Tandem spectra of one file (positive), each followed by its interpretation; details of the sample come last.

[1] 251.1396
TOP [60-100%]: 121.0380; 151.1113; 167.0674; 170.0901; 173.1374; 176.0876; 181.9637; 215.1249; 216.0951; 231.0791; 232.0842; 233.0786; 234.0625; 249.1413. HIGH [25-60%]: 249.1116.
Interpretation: Ion formula probably C13H19N2O3+. This scan alone may not settle the call. RT = 2.3 min

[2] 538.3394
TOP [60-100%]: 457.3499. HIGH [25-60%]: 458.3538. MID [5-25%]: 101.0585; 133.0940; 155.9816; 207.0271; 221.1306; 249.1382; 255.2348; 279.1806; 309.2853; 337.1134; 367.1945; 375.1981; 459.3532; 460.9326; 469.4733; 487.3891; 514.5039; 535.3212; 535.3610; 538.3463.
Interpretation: Ion formula probably C29H48NO8+. This scan alone may not settle the call. Some main peaks are unassigned, so the spectrum may be mixed. RT = 7.5 min

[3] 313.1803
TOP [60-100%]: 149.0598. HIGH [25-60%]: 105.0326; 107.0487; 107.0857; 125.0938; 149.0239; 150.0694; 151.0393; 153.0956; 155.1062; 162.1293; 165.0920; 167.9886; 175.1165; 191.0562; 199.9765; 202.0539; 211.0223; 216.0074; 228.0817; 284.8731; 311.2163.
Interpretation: Ion formula probably C20H25O3+. RT = 3.5 min

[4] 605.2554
TOP [60-100%]: 132.0913; 251.1152; 265.1471; 270.1266; 335.1925 [C21H28NaO2+]; 365.1347 [C20H22NaO5+]; 602.2087. HIGH [25-60%]: 154.0706; 197.1694; 233.1176 [C14H17O3+]; 247.0183; 266.0316; 267.1560; 268.1306; 293.1335; 328.9466; 329.1197; 364.1436; 425.1390; 497.1819; 573.2560; 602.7145.
Interpretation: Ion formula probably C29H42NaO12+. This ion alone may not settle the call. Confidence 0.74. RT = 2.7 min

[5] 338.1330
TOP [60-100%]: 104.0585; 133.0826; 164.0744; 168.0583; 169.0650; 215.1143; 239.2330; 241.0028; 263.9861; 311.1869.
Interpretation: Ion formula probably C18H21NNaO4+. This ion alone may not settle the call. RT = 1.8 min

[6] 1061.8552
TOP [60-100%]: 173.1538 [C10H21O2+]; 231.1943 [C13H27O3+]. HIGH [25-60%]: 289.2355 [C16H33O4+]; 347.2772 [C19H39O5+]. MID [5-25%]: 115.1114 [C7H15O+]; 117.0901 [C6H13O2+]; 141.1120; 142.1208; 174.1580; 175.1332 [C9H19O3+]; 217.1720; 231.1638; 232.2017; 247.1857; 290.2395; 291.2219; 307.2484 [C16H35O5+]; 348.2909; 405.3203 [C22H45O6+]; 464.3782; 465.3523; 831.6002.
Interpretation: Ion formula probably C71H113O6+. This ion alone may not settle the call. Confidence 0.70. RT = 8.5 min

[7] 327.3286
TOP [60-100%]: 285.2780 [C18H37O2+ loss of C3H6]. HIGH [25-60%]: 286.2806. MID [5-25%]: 111.0786 [C7H11O+]; 111.1157 [C8H15+]; 123.1171 [C9H15+]; 125.1272; 187.1711; 210.1972; 215.2057; 229.2163 [C14H29O2+ loss of C7H14]; 267.2660 [C18H35O+ loss of C3H8O]; 268.2719; 286.2204; 287.2797; 303.2903. LOW [0-5%]: 103.0738 [C5H11O2+]; 128.1498; 138.1365; 151.1479 [C11H19+]; 155.1781 [C11H23+]; 248.2415; 303.2021.
Interpretation: Likely formula C21H42O2 ([M+H]+, ion C21H43O2+). Confidence 0.76. RT = 1.5 min

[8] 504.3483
TOP [60-100%]: 407.3356 [C22H47O6+ loss of C2H4NNaO2]. HIGH [25-60%]: 133.0860 [C6H13O3+]; 424.3677. MID [5-25%]: 121.0665; 155.0717; 169.1969; 177.1127 [C8H17O4+]; 199.1242; 219.1366; 221.1379 [C10H21O5+]; 239.1502; 243.1515; 249.2230; 265.1646 [C12H25O6+]; 327.1986 [C14H31O8+]; 381.1949; 407.7221; 408.3363; 485.3522; 498.8647; 499.3549; 502.3380.
Interpretation: Ion formula probably C24H51NNaO8+. This ion alone may not settle the call. Confidence 0.61. RT = 6.5 min

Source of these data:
Species: Homo sapiens
Mass spectrometer: maXis
Sample: material: skin swab
Title: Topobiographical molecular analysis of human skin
